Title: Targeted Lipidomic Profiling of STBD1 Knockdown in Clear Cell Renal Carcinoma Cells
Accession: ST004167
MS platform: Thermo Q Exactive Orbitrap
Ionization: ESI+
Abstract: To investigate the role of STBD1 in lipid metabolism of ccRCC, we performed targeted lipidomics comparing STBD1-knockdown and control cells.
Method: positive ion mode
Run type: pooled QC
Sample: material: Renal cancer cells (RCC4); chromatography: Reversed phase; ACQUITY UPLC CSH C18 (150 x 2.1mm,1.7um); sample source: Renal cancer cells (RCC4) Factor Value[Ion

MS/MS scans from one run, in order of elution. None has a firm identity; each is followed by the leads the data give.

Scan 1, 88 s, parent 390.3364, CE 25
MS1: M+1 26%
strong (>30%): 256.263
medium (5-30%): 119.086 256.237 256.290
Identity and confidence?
Composition C25H44NO2+; not identified further. A better scan would help confirm this.

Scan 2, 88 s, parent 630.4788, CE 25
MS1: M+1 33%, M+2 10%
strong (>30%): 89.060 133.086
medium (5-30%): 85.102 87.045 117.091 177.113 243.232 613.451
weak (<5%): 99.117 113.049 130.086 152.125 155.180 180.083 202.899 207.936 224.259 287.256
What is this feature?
[M+NH4]+ of C31H64O11; a weak lead is CCCCCCCCCCCOCCOCCOCCOCCOCCOCCOCCOCCOCCOCCO or something close to it. Class: Organooxygen compounds. Estimated probability 0.57.
Chance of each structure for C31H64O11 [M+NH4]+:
CCCCCCCCCCCOCCOCCOCCOCCOCCOCCOCCOCCOCCOCCO (57%)
none of these (43%)
Fragment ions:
85.102 C6H13+
87.045 C4H7O2+
89.060 C4H9O2+
117.091 C6H13O2+
133.086 C6H13O3+
155.180 C11H23+
177.113 C8H17O4+

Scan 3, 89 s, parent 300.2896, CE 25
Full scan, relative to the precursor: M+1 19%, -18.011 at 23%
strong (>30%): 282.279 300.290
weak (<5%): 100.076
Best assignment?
Composition C18H38NO2+; not identified further.

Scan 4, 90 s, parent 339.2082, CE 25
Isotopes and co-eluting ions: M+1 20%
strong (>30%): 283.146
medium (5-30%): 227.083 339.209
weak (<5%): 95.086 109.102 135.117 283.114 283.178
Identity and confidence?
Tentative composition C21H27N2O2+. A better scan would help confirm this. Estimated probability 0.72.
Fragment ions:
227.083 C13H11N2O2+
283.146 C17H19N2O2+ (loss of C4H8)
339.209 precursor

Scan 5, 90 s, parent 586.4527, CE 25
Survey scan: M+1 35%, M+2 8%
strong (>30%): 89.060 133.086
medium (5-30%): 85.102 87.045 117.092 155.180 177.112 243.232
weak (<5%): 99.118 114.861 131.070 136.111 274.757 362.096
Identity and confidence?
[M+NH4]+ of C29H60O10; a weak lead is CCCCCCCCCCCOCCOCCOCCOCCOCCOCCOCCOCCOCCO or something close to it. Class: Organooxygen compounds. Estimated probability 0.70.
Chance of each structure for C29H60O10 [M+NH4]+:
CCCCCCCCCCCOCCOCCOCCOCCOCCOCCOCCOCCOCCO (70%)
none of these (30%)
Fragment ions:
85.102 C6H13+
87.045 C4H7O2+
89.060 C4H9O2+
99.118 C7H15+
117.092 C6H13O2+
133.086 C6H13O3+
155.180 C11H23+
243.232 C15H31O2+

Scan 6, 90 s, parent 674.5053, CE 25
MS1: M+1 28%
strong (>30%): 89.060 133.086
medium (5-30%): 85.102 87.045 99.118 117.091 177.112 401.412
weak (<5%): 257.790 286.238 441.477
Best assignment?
[M+NH4]+ of C33H68O12; a weak lead is CCCCCCCCCCCOCCOCCOCCOCCOCCOCCOCCOCCOCCOCCOCCO or something close to it. Estimated probability 0.60.
Chance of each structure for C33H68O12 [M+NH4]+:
CCCCCCCCCCCOCCOCCOCCOCCOCCOCCOCCOCCOCCOCCOCCO (60%)
none of these (40%)
Fragment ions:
85.102 C6H13+
87.045 C4H7O2+
89.060 C4H9O2+
99.118 C7H15+
117.091 C6H13O2+
133.086 C6H13O3+
177.112 C8H17O4+

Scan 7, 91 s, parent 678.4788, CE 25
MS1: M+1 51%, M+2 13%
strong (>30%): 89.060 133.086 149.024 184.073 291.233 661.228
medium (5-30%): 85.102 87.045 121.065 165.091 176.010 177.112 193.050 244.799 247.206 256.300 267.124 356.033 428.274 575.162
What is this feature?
Small ions: 133.086 C6H13O3+, 121.065 C8H9O+, 89.060 C4H9O2+, 87.045 C4H7O2+, 85.102 C6H13+. Commonly read as 133.086 (polyethylene glycol unit), 89.060 (polyethylene glycol unit), though other structures fit.

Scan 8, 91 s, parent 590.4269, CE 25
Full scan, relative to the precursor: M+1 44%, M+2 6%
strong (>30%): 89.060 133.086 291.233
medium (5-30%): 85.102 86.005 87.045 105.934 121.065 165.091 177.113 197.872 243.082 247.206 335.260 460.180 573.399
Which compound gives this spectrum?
[M+NH4]+ of C31H56O9; a weak lead is CCCCCCCCCc1ccc(OCCOCCOCCOCCOCCOCCOCCOCCO)cc1 or something close to it. Estimated probability 0.52.
Chance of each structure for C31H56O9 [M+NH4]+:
CCCCCCCCCc1ccc(OCCOCCOCCOCCOCCOCCOCCOCCO)cc1 (30%)
CCCCCCC(C)(C)c1ccc(OCCOCCOCCOCCOCCOCCOCCOCCO)cc1 (20%)
none of these (50%)
Fragment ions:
85.102 C6H13+
87.045 C4H7O2+
121.065 C8H9O+
165.091 C10H13O2+
291.233 C19H31O2+
